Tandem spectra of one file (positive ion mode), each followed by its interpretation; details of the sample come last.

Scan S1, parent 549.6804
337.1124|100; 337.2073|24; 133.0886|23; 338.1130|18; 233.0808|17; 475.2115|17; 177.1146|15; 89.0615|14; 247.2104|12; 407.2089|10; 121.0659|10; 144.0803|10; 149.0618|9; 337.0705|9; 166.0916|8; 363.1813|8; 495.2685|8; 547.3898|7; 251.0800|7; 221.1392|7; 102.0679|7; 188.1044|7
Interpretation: By mass alone: 144.0803 C10H10N+, 121.0659 C8H9O+. No confident formula. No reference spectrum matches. Observed at 416 s.

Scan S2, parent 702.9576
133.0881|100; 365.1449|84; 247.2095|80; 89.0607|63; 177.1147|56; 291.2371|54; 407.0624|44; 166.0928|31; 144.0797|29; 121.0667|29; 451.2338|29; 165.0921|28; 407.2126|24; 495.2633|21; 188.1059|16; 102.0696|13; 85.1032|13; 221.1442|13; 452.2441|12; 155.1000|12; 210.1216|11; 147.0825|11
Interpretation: By mass alone: 165.0921 C10H13O2+, 89.0607 C4H9O2+. Possible markers: 89.0607 (polyethylene glycol unit). No confident formula. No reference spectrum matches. Observed at 418 s.

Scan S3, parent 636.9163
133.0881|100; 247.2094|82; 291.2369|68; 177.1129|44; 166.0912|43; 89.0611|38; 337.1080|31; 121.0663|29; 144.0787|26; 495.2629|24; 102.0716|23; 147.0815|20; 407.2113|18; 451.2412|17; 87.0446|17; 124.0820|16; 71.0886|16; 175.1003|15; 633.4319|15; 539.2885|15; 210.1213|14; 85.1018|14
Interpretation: By mass alone: 87.0446 C4H7O2+, 85.1018 C6H13+. No confident formula. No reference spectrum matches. Observed at 420 s.

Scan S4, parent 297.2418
183.1379|100 "C11H19O2+ (loss of C7H14O)"; 169.1574|36; 95.0844|26 "C7H11+"; 215.0202|16; 109.1007|16 "C8H13+ (loss of C10H20O3)"; 121.1022|16 "C9H13+ (loss of C9H20O3)"; 251.2346|15; 184.1417|14; 197.0103|11; 169.1217|9 "C10H17O2+ (loss of C8H16O)"; 81.0692|9 "C6H9+"; 105.0344|9 "C7H5O+ (loss of C11H28O2)"; 113.0590|8 "C6H9O2+ (loss of C12H24O)"; 149.0124|7; 107.0827|7; 135.1169|6 "C10H15+ (loss of C8H18O3)"; 151.1463|6; 109.0657|6 "C7H9O+ (loss of C11H24O2)"; 149.0629|5; 155.1438|4 "C10H19O+ (loss of C8H14O2)"; 216.0233|4; 123.1156|4
Interpretation: Likely formula C18H32O3 ([M+H]+, ion C18H33O3+). Observed at 424 s.

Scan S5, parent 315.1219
149.0594|100 "C9H9O2+ (loss of C9H10O3)"; 105.0334|45 "C7H5O+"; 150.0625|12; 106.0364|2
Interpretation: [M+H]+ of C18H18O5; probably Diethylene glycol dibenzoate, O=C(OCCOCCOC(=O)c1ccccc1)c1ccccc1 or a near isomer. Observed at 425 s.
Candidates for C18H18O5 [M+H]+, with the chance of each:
- Diethylene glycol dibenzoate, O=C(OCCOCCOC(=O)c1ccccc1)c1ccccc1: 0.42
- something else: 0.58

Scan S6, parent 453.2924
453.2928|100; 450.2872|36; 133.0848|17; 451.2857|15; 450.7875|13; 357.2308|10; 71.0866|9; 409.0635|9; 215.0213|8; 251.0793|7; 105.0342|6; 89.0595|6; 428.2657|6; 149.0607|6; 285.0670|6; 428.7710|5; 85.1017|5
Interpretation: By mass alone: 89.0595 C4H9O2+, 85.1017 C6H13+, 71.0866 C5H11+. Possible markers: 89.0595 (polyethylene glycol unit). No confident formula. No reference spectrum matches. Observed at 436 s.

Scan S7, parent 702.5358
133.0860|100 "C6H13O3+"; 177.1116|53 "C8H17O4+"; 702.5389|50 "C35H76NO12+ (precursor)"; 89.0598|40 "C4H9O2+"; 407.0573|40; 685.5074|24 "C35H73O12+ (loss of NH3)"; 365.1370|20; 221.1393|19 "C10H21O5+"; 85.1010|12 "C6H13+"; 271.2592|12; 113.1340|12; 408.0626|11; 117.0903|10 "C6H13O2+"; 503.3007|9; 686.5158|9; 227.2361|9 "C15H31O+"; 87.0432|7 "C4H7O2+"; 175.0950|7; 99.1166|6 "C7H15+"; 103.0386|6 "C4H7O3+"; 127.1475|6 "C9H19+"; 272.2640|6
Interpretation: Best ion formula, uncertain: C35H76NO12+. Observed at 438 s.
Candidates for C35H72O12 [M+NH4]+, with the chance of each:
- CCCCCCCCCCCCCOCCOCCOCCOCCOCCOCCOCCOCCOCCOCCOCCO: 0.34
- CC(C)CCCCCCCCCCOCCOCCOCCOCCOCCOCCOCCOCCOCCOCCOCCO: 0.04
- something else: 0.62

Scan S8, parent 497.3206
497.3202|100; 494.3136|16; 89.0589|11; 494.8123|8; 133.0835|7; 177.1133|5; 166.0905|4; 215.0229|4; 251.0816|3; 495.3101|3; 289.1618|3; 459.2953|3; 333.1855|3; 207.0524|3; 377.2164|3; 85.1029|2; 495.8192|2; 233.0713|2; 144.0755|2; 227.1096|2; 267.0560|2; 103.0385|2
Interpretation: By mass alone: 103.0385 C4H7O3+, 89.0589 C4H9O2+. Possible markers: 89.0589 (polyethylene glycol unit). No confident formula. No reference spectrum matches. Observed at 440 s.

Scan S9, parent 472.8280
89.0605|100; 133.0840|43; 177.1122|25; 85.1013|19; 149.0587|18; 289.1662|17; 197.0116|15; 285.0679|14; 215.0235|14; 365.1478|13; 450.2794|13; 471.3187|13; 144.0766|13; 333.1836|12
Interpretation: By mass alone: 89.0605 C4H9O2+, 85.1013 C6H13+. Possible markers: 89.0605 (polyethylene glycol unit). No confident formula. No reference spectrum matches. Observed at 442 s.

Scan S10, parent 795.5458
795.5457|100 "C39H80NaO14+ (precursor)"; 133.0858|1 "C6H13O3+"; 89.0594|1 "C4H9O2+"; 177.1114|1 "C8H17O4+"
Interpretation: Likely formula C39H80O14 ([M+Na]+, ion C39H80NaO14+). Another ion of the same compound would help confirm this. Observed at 444 s.

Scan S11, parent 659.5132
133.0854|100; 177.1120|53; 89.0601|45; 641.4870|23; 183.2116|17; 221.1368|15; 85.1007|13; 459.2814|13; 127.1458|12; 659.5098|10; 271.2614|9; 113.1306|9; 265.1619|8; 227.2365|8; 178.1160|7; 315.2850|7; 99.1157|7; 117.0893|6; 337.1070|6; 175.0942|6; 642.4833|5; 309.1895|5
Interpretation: By mass alone: 89.0601 C4H9O2+, 85.1007 C6H13+. Possible markers: 89.0601 (polyethylene glycol unit). No confident formula. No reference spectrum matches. Observed at 447 s.

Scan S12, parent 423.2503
180.9892|100 "C4H6O6P+"; 152.9945|45 "C3H6O5P+"; 162.9789|40 "C4H4O5P+"; 199.0002|16 "C4H8O7P+"; 134.9838|11 "C3H4O4P+"; 237.0526|5 "C8H14O6P+ (loss of C12H26O)"; 181.9911|4; 153.9978|2
Interpretation: [M+H]+ of C20H39O7P; best candidate, uncertain: dibutyl 2-dibutoxyphosphorylbutanedioate, CCCCOC(=O)CC(C(=O)OCCCC)P(=O)(OCCCC)OCCCC. Likely class: Organic phosphonic acids and derivatives. Observed at 449 s.
Candidates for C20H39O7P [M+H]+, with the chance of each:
- dibutyl 2-dibutoxyphosphorylbutanedioate, CCCCOC(=O)CC(C(=O)OCCCC)P(=O)(OCCCC)OCCCC: 0.64
- something else: 0.36

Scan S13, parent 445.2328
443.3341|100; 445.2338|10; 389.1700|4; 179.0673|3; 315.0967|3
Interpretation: Best ion formula, uncertain: C20H39NaO7P+. Some main peaks are unassigned, so the spectrum may be mixed. Observed at 450 s.

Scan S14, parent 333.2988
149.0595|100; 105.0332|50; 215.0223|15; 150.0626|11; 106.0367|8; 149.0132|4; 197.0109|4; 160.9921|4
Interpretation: Best ion formula, uncertain: C19H41O4+. A better scan would help confirm this. Observed at 452 s.

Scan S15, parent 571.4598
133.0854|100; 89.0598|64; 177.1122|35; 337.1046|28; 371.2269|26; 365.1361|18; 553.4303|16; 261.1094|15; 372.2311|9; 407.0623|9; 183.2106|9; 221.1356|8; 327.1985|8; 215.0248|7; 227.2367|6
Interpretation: Best ion formula, uncertain: C29H64NO9+. What was isolated is the M+1 isotope of that ion. Observed at 458 s.

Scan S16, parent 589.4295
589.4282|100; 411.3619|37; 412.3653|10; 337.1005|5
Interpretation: Best ion formula, uncertain: C30H62NaO9+. Another ion of the same compound would help confirm this. Observed at 480 s.

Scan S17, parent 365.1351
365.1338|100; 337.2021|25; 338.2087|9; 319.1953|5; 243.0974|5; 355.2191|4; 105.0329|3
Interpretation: Composition C20H22NaO5+; not identified further. A better scan would help confirm this. Observed at 486 s.

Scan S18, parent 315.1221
149.0593|100 "C9H9O2+ (loss of C9H10O3)"; 105.0333|38 "C7H5O+"; 150.0632|10; 135.1152|4; 121.1002|4; 97.0643|3; 106.0360|3; 265.2473|2; 247.2437|2; 109.1004|2
Interpretation: [M+H]+ of C18H18O5; probably Diethylene glycol dibenzoate, O=C(OCCOCCOC(=O)c1ccccc1)c1ccccc1 or a near isomer. Observed at 490 s.
Candidates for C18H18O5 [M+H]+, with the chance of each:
- Diethylene glycol dibenzoate, O=C(OCCOCCOC(=O)c1ccccc1)c1ccccc1: 0.42
- something else: 0.58

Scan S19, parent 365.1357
365.1357|100 "C20H22NaO5+ (precursor)"; 243.1022|10 "C15H15O3+ (loss of C5H7NaO2)"; 109.1008|7 "C8H13+"; 105.0336|4 "C7H5O+"
Interpretation: Best ion formula, uncertain: C20H22NaO5+. A better scan would help confirm this. Observed at 520 s.

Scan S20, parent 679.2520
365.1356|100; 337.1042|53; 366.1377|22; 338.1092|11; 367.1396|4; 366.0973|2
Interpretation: Formula candidates: C26H44N2NaO17+ (100% of fragment height). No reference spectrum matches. Observed at 524 s.

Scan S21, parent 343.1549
163.0753|100 "C10H11O2+ (loss of C10H12O3)"; 105.0336|95 "C7H5O+"; 106.0358|10; 164.0759|9; 149.0598|5 "C9H9O2+ (loss of C11H14O3)"
Interpretation: [M+H]+ of C20H22O5; best candidate, uncertain: Di(propylene glycol) dibenzoate, CC(COCC(C)OC(=O)c1ccccc1)OC(=O)c1ccccc1. Likely class: Benzene and substituted derivatives. Observed at 526 s.
Candidates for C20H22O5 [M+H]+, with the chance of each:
- Di(propylene glycol) dibenzoate, CC(COCC(C)OC(=O)c1ccccc1)OC(=O)c1ccccc1: 0.61
- 2-(2-benzoyloxypropoxy)propyl benzoate, CC(COC(=O)c1ccccc1)OCC(C)OC(=O)c1ccccc1: 0.11
- 3-(3-benzoyloxypropoxy)propyl benzoate, O=C(OCCCOCCCOC(=O)c1ccccc1)c1ccccc1: 0.10
- 2-(1-benzoyloxypropan-2-yloxy)propyl benzoate, CC(COC(=O)c1ccccc1)OC(C)COC(=O)c1ccccc1: 0.09
- something else: 0.09

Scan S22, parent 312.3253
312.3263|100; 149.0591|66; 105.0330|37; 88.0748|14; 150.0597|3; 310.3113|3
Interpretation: Composition C20H42NO+; not identified further. A better scan would help confirm this. Observed at 533 s.

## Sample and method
Organism: Homo sapiens
Acquired on: maXis
Preparation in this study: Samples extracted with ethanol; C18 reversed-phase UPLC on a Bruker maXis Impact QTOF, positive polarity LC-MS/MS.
Method: C18 RP-UPLC maXis Impact positive mode
Clinical group: healthy late preterm infant
Material: feces
Tags: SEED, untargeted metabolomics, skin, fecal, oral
